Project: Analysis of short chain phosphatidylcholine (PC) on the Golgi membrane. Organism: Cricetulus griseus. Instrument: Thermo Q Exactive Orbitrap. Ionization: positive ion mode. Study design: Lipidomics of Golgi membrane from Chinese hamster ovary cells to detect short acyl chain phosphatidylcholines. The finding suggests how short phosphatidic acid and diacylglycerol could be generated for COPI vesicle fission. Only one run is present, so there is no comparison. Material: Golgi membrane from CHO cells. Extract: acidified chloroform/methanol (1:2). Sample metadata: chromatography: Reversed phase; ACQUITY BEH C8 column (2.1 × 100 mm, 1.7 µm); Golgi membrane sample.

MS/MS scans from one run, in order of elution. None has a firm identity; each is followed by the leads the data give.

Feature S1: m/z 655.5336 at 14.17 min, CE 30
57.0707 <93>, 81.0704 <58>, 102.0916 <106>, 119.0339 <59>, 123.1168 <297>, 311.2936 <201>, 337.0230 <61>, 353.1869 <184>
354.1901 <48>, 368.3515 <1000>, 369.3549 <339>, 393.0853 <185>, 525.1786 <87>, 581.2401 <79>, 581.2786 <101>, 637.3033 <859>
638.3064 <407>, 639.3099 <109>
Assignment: By mass alone: 102.0916 C5H12NO+, 81.0704 C6H9+. The spectrum may be mixed.

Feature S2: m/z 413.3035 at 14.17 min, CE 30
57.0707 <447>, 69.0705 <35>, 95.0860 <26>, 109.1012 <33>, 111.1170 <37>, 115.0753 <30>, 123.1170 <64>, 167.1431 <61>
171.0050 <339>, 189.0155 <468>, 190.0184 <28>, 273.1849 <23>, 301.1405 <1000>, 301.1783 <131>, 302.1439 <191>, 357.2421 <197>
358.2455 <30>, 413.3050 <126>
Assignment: By mass alone: 167.1431 C11H19O+. The spectrum may be mixed.

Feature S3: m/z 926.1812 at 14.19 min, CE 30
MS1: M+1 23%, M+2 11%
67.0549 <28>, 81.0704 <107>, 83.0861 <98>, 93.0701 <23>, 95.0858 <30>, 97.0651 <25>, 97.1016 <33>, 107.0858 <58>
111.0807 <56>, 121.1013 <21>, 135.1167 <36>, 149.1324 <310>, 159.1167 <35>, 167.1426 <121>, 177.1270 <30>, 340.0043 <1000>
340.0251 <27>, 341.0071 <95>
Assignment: By mass alone: 149.1324 C11H17+, 111.0807 C7H11O+, 107.0858 C8H11+, 83.0861 C6H11+, 81.0704 C6H9+.

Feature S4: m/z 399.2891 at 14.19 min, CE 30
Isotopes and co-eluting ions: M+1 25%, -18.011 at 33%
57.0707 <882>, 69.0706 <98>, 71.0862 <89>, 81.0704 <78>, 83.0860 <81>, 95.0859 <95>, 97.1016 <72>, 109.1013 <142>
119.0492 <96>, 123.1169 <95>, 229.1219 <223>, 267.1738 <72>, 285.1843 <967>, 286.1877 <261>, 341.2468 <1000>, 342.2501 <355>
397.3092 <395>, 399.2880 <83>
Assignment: Tentative composition C26H39O3+.

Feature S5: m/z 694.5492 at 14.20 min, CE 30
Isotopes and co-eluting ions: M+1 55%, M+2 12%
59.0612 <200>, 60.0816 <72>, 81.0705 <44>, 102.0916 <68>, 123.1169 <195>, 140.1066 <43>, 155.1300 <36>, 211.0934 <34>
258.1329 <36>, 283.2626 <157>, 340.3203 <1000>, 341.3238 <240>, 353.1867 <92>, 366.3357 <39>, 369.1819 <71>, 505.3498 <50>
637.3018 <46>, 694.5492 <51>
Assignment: By mass alone: 102.0916 C5H12NO+.

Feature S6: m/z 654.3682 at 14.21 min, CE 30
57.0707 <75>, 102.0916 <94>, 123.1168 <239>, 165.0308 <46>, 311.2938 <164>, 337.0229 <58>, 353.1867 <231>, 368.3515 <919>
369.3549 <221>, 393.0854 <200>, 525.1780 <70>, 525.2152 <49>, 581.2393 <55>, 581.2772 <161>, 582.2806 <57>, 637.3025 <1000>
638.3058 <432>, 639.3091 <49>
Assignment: By mass alone: 102.0916 C5H12NO+. The spectrum may be mixed.

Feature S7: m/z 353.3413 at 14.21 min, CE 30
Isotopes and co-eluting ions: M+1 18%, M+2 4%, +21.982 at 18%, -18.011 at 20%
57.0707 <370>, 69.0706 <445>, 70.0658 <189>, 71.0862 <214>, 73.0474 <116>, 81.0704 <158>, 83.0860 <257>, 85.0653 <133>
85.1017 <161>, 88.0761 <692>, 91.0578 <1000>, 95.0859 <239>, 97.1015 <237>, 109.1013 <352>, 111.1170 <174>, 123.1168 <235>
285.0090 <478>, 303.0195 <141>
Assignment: By mass alone: 111.1170 C8H15+, 109.1013 C8H13+, 97.1015 C7H13+, 95.0859 C7H11+, 88.0761 C4H10NO+, 85.1017 C6H13+, 85.0653 C5H9O+, 83.0860 C6H11+, 81.0704 C6H9+, 71.0862 C5H11+, 70.0658 C4H8N+, 69.0706 C5H9+.

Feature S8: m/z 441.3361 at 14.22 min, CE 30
57.0707 <1000> = C4H9+, 71.0862 <117> = C5H11+, 109.1013 <124> = C8H13+, 123.1168 <112>, 135.0803 <298> = C9H11O+, 191.1426 <132> = C13H19O+, 195.1378 <349> = C12H19O2+, 206.1662 <363> = C14H22O+•
207.1377 <181> = C13H19O2+, 233.1533 <287> = C15H21O2+, 297.1842 <198>, 313.1792 <125>, 329.1739 <228>, 339.2312 <135>, 353.2469 <194> = C24H33O2+, 385.2366 <422>
386.2423 <226>, 441.3344 <173> = C29H45O3+ (precursor)
Assignment: Tentative composition C29H45O3+. (p = 0.86) The spectrum may be mixed.
